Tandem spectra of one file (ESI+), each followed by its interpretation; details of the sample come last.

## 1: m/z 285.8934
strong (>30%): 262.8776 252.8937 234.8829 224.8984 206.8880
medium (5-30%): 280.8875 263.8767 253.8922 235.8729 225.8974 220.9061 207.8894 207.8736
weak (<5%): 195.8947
Likely inorganic or metal-containing ion. Confidence 0.80. Retention 12.1 min.

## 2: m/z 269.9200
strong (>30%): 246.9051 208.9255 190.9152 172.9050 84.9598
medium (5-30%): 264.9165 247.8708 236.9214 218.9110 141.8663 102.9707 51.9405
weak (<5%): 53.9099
Likely inorganic or metal-containing ion. Confidence 0.80. Retention 12.1 min.

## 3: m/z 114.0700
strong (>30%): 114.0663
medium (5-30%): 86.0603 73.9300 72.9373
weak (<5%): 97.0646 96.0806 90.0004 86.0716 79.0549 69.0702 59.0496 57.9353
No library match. Formula: undetermined. Fragments with one fitting formula: 59.0496 C3H7O+. Retention 9.6 min.

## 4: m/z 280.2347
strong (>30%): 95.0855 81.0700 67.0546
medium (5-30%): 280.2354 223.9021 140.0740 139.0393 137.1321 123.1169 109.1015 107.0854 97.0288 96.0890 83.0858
Best ion formula, uncertain: C18H31O2+. What was isolated is the M+1 isotope of that ion. Confidence 0.82. Retention 6.4 min.

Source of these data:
Source: Homo sapiens
Instrument: Q Exactive
Run details: extract: 80% methanol; material: saliva; time: 19:00 h
Title: SEED - Saliva Dataset
Keywords: saliva, human, SEED
